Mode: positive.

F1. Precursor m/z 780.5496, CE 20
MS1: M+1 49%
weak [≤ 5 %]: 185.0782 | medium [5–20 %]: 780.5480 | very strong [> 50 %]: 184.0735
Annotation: Likely formula C44H78NO8P ([M+H]+, ion C44H79NO8P+). Likely class: Glycerophospholipids. This scan alone may not settle the call. Estimated probability 0.90. Eluted at 236 s.
Fragment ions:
  m/z 184.0735 C5H15NO4P+
  m/z 780.5480 C44H79NO8P+ (precursor)

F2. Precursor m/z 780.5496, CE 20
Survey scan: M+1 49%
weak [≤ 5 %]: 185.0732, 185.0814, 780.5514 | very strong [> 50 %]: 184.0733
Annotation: Likely formula C44H78NO8P ([M+H]+, ion C44H79NO8P+). Estimated probability 0.81. Eluted at 237 s.
Fragment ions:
  m/z 184.0733 C5H15NO4P+
  m/z 780.5514 C44H79NO8P+ (precursor)

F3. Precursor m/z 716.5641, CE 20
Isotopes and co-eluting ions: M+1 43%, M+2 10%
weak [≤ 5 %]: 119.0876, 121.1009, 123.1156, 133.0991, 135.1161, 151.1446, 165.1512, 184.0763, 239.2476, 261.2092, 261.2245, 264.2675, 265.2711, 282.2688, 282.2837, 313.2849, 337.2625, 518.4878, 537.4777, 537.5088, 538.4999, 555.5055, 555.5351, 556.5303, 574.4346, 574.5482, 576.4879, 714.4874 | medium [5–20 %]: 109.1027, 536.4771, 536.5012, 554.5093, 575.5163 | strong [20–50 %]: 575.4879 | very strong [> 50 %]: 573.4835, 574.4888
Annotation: Tentative composition C40H78NO9+. This scan alone may not settle the call. Estimated probability 0.89. Eluted at 237 s.
Fragment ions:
  m/z 109.1027 C8H13+
  m/z 121.1009 C9H13+
  m/z 135.1161 C10H15+
  m/z 184.0763 C12H10NO+
  m/z 536.4771 C37H62NO+ (loss of C3H16O8)
  m/z 536.5012 C34H66NO3+ (loss of C6H12O6)
  m/z 554.5093 C34H68NO4+ (loss of C6H10O5)
  m/z 573.4835 C37H65O4+ (loss of C3H13NO5)
  m/z 574.4346 C31H60NO8+ (loss of C9H18O)
  m/z 575.4879 C33H67O7+ (loss of C7H11NO2)
  m/z 576.4879 C32H66NO7+ (loss of C8H12O2)

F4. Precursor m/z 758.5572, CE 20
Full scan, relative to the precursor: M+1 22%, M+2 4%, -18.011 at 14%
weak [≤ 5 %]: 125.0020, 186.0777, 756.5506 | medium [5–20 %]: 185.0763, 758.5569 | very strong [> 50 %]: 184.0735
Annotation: Likely the lipid PC 34:3 (C42H78NO8P, [M+H]+). What was isolated is the M+2 isotope of that ion. Estimated probability 0.82. Eluted at 238 s.

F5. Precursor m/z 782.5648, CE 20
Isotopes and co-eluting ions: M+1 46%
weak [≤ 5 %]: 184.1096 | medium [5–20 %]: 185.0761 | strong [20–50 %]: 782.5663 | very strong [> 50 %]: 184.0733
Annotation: Likely formula C44H80NO8P ([M+H]+, ion C44H81NO8P+). Likely class: Glycerophospholipids. Estimated probability 0.81. Eluted at 239 s.
Fragment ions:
  m/z 184.0733 C5H15NO4P+
  m/z 782.5663 C44H81NO8P+ (precursor)

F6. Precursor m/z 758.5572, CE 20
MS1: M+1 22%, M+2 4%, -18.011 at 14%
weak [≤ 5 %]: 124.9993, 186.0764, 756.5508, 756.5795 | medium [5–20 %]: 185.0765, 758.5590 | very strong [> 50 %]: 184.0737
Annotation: Likely the lipid PC 34:3 (C42H78NO8P, [M+H]+). What was isolated is the M+2 isotope of that ion. Estimated probability 0.82. Eluted at 239 s.

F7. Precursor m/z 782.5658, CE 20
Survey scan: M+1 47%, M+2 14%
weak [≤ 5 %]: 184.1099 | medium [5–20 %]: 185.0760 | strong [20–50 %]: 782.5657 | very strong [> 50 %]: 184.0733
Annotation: Likely formula C44H80NO8P ([M+H]+, ion C44H81NO8P+). Likely class: Glycerophospholipids. Estimated probability 0.81. Eluted at 243 s.
Fragment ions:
  m/z 184.0733 C5H15NO4P+
  m/z 782.5657 C44H81NO8P+ (precursor)

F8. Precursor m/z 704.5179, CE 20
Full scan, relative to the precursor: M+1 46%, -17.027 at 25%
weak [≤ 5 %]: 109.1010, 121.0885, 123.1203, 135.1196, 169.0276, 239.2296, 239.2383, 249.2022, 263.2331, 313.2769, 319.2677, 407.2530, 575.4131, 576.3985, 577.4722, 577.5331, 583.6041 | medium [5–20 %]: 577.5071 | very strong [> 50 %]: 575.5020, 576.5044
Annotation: Tentatively CCCCCC=CCC=CCCCCCCCC(=O)OC(COC(=O)CCCCCCCCCCCCCCC)COP(=O)(O)OC or a related isomer (C38H71O8P, [M+NH4]+). Likely class: Glycerophospholipids. Estimated probability 0.51. Eluted at 244 s.
Fragment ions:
  m/z 575.5020 C37H67O4+ (loss of CH8NO4P)
Chance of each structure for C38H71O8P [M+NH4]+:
  0.51 CCCCCC=CCC=CCCCCCCCC(=O)OC(COC(=O)CCCCCCCCCCCCCCC)COP(=O)(O)OC
  0.05 CCCCCC=CCC=CCCCCCCCC(=O)OCC(COP(=O)(O)OC)OC(=O)CCCCCCCCCCCCCCC (in silico)
  0.03 CCCCCCC=CCC=CCCCCCCCC(=O)OC(COC(=O)CCCCCCCCCCCCCC)COP(=O)(O)OC
  0.41 not listed

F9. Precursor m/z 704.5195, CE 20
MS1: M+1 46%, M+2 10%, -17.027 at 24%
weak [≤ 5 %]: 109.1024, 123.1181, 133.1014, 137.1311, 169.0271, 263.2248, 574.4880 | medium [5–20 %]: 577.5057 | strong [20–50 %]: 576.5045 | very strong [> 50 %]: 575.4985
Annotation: Tentatively CCCCCC=CCC=CCCCCCCCC(=O)OC(COC(=O)CCCCCCCCCCCCCCC)COP(=O)(O)OC or a related isomer (C38H71O8P, [M+NH4]+). Likely class: Glycerophospholipids. Estimated probability 0.51. Eluted at 246 s.
Chance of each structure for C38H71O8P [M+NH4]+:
  0.51 CCCCCC=CCC=CCCCCCCCC(=O)OC(COC(=O)CCCCCCCCCCCCCCC)COP(=O)(O)OC
  0.05 CCCCCC=CCC=CCCCCCCCC(=O)OCC(COP(=O)(O)OC)OC(=O)CCCCCCCCCCCCCCC (in silico)
  0.03 CCCCCCC=CCC=CCCCCCCCC(=O)OC(COC(=O)CCCCCCCCCCCCCC)COP(=O)(O)OC
  0.41 not listed

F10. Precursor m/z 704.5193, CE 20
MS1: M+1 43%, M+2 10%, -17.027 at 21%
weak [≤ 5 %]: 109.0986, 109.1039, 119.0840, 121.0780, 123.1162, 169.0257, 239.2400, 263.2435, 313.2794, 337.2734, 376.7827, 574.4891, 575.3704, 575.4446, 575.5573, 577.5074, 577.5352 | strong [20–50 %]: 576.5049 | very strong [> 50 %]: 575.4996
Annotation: Tentatively CCCCCC=CCC=CCCCCCCCC(=O)OC(COC(=O)CCCCCCCCCCCCCCC)COP(=O)(O)OC or a related isomer (C38H71O8P, [M+NH4]+). Likely class: Glycerophospholipids. Estimated probability 0.51. Eluted at 247 s.
Fragment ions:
  m/z 123.1162 C9H15+
  m/z 337.2734 C21H37O3+
Chance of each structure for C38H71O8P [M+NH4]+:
  0.51 CCCCCC=CCC=CCCCCCCCC(=O)OC(COC(=O)CCCCCCCCCCCCCCC)COP(=O)(O)OC
  0.05 CCCCCC=CCC=CCCCCCCCC(=O)OCC(COP(=O)(O)OC)OC(=O)CCCCCCCCCCCCCCC (in silico)
  0.03 CCCCCCC=CCC=CCCCCCCCC(=O)OC(COC(=O)CCCCCCCCCCCCCC)COP(=O)(O)OC
  0.41 not listed

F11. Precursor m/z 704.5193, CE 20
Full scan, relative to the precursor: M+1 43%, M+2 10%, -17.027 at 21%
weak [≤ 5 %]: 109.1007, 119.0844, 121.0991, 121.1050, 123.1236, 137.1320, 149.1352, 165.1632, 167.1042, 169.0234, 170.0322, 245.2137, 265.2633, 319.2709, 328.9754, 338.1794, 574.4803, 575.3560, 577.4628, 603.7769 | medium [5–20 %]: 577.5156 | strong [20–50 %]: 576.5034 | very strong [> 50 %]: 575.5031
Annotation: Tentatively CCCCCC=CCC=CCCCCCCCC(=O)OC(COC(=O)CCCCCCCCCCCCCCC)COP(=O)(O)OC or a related isomer (C38H71O8P, [M+NH4]+). Likely class: Glycerophospholipids. Estimated probability 0.50. Eluted at 248 s.
Fragment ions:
  m/z 575.5031 C37H67O4+ (loss of CH8NO4P)
Chance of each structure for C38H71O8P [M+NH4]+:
  0.50 CCCCCC=CCC=CCCCCCCCC(=O)OC(COC(=O)CCCCCCCCCCCCCCC)COP(=O)(O)OC
  0.05 CCCCCC=CCC=CCCCCCCCC(=O)OCC(COP(=O)(O)OC)OC(=O)CCCCCCCCCCCCCCC (in silico)
  0.03 CCCCCCC=CCC=CCCCCCCCC(=O)OC(COC(=O)CCCCCCCCCCCCCC)COP(=O)(O)OC
  0.42 not listed

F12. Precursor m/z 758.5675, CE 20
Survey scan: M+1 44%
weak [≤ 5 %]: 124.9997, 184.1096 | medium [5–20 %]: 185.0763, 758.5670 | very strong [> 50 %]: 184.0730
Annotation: A weak lead: PC 34:2, C42H80NO8P, [M+H]+. Estimated probability 0.54. Eluted at 249 s.
Fragment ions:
  m/z 184.0730 C5H15NO4P+
  m/z 758.5670 C42H81NO8P+ (precursor)

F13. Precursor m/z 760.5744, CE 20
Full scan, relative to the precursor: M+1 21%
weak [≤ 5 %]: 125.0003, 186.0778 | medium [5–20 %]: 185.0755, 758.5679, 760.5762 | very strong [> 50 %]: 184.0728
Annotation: Likely the lipid PC 34:2 (C42H80NO8P, [M+H]+). What was isolated is the M+2 isotope of that ion. Estimated probability 0.75. Eluted at 249 s.

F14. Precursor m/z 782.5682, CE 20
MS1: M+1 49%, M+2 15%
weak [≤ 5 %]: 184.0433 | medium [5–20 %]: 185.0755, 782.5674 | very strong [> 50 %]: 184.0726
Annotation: Likely formula C44H80NO8P ([M+H]+, ion C44H81NO8P+). Likely class: Glycerophospholipids. Estimated probability 0.81. Eluted at 250 s.
Fragment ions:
  m/z 184.0726 C5H15NO4P+
  m/z 782.5674 C44H81NO8P+ (precursor)

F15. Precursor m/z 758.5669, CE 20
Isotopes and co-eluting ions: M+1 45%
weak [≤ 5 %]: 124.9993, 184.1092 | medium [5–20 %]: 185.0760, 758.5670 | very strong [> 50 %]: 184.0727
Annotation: A weak lead: PC 34:2, C42H80NO8P, [M+H]+. Estimated probability 0.54. Eluted at 251 s.
Fragment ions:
  m/z 184.0727 C5H15NO4P+
  m/z 758.5670 C42H81NO8P+ (precursor)

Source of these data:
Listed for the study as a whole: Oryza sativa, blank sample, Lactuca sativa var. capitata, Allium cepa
Instrument: Waters Xevo G2 Q-Tof
Sample: tissue: leaf, stem; organism: Cichorium endivia; growth med: soil (promix and vermiculite)
Data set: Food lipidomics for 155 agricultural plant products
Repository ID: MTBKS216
